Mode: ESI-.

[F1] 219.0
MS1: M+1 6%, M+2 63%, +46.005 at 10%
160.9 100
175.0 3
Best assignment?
Likely inorganic or metal-containing ion. Estimated probability 0.80. Elutes at 11.5 min. Energy setting: 35.

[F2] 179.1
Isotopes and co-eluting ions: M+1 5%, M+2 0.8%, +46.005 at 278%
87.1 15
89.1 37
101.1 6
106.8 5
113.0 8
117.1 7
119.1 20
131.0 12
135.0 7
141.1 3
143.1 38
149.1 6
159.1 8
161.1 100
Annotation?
Composition C6H11O6-; not identified further. Another ion of the same compound would help confirm this. Elutes at 11.6 min. Energy setting: 35.

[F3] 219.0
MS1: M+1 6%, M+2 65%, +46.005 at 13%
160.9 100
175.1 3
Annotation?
Tentative composition C8H5Cl2O3-. This scan alone may not settle the call. Elutes at 11.6 min. Energy setting: 35.

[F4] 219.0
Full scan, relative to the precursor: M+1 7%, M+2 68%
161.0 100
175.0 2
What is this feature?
Likely inorganic or metal-containing ion. Estimated probability 0.65. Elutes at 11.6 min. Energy setting: 35.

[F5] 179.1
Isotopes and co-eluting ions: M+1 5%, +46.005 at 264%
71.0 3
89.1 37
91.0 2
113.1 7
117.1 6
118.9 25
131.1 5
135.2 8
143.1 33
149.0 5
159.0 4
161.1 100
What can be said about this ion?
Tentative composition C6H11O6-. Another ion of the same compound would help confirm this. Elutes at 11.6 min. Energy setting: 35.

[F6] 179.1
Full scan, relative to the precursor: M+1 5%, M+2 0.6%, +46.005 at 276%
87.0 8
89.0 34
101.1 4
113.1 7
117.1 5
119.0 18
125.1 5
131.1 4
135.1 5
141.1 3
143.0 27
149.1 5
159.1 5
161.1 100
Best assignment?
Tentative composition C6H11O6-. Another ion of the same compound would help confirm this. Elutes at 11.6 min. Energy setting: 35.

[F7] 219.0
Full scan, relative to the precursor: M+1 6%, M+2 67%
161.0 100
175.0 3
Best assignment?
Tentative composition C8H5Cl2O3-. Elutes at 11.7 min. Energy setting: 35.

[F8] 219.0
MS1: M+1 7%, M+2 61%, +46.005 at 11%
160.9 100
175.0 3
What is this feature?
Tentative composition C8H5Cl2O3-. This scan alone may not settle the call. Elutes at 11.7 min. Energy setting: 35.

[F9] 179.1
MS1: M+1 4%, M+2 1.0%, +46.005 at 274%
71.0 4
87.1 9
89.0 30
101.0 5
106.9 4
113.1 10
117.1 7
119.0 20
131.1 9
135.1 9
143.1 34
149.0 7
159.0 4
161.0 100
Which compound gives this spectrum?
Tentative composition C6H11O6-. Another ion of the same compound would help confirm this. Elutes at 11.7 min. Energy setting: 35.

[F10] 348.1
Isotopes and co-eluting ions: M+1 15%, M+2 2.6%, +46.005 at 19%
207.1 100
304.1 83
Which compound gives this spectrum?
Tentatively Ampicillin, CC1(C)SC2C(NC(=O)C(N)c3ccccc3)C(=O)N2C1C(=O)O or a related isomer (C16H19N3O4S, [M-H]-). This scan alone may not settle the call. Estimated probability 0.56. Elutes at 11.8 min. Energy setting: 35.
Structure candidates for C16H19N3O4S [M-H]-, most likely first: Ampicillin, CC1(C)SC2C(NC(=O)C(N)c3ccccc3)C(=O)N2C1C(=O)O 0.56 | CC1(C)SC2CN(NC(=O)Cc3ccccc3)C(=O)N2C1C(=O)O 0.06 | Penicillin T, CC1(C)SC2C(NC(=O)Cc3ccc(N)cc3)C(=O)N2C1C(=O)O 0.06 | cephradine, CC1=C(C(=O)O)N2C(=O)C(NC(=O)C(N)C3=CCC=CC3)C2SC1 0.04 | not listed 0.28

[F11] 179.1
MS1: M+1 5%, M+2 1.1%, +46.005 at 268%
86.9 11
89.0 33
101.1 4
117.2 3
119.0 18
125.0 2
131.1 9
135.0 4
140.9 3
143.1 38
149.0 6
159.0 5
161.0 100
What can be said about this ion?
Tentative composition C6H11O6-. Another ion of the same compound would help confirm this. Elutes at 11.8 min. Energy setting: 35.

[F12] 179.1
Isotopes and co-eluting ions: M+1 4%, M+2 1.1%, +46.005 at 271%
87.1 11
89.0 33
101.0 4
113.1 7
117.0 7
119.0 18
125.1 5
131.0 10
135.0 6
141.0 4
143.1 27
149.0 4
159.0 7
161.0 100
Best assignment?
Tentative composition C6H11O6-. Another ion of the same compound would help confirm this. Elutes at 11.8 min. Energy setting: 35.

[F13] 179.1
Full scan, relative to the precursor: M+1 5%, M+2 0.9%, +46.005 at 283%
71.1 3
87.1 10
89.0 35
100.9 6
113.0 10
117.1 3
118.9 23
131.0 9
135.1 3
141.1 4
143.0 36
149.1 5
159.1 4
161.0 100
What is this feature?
Tentative composition C6H11O6-. This scan alone may not settle the call. Elutes at 11.8 min. Energy setting: 35.

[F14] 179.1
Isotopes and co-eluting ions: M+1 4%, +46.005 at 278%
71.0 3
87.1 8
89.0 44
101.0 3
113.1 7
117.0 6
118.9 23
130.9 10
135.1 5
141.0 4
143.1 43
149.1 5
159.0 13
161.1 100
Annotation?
Tentative composition C6H11O6-. This scan alone may not settle the call. Elutes at 11.9 min. Energy setting: 35.

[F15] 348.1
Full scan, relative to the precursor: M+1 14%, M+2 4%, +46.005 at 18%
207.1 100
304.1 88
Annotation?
Tentative composition C16H18N3O4S-. This scan alone may not settle the call. Elutes at 11.9 min. Energy setting: 35.

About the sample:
Listed for the study as a whole: Jatropha curcas, blank sample
Instrument: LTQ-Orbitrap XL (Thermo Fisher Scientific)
Run details: dev stage: stage 2; organism: Jatropha curcas; tissue: fruit; isolate: KDRI2022_SE15_JC0002
Data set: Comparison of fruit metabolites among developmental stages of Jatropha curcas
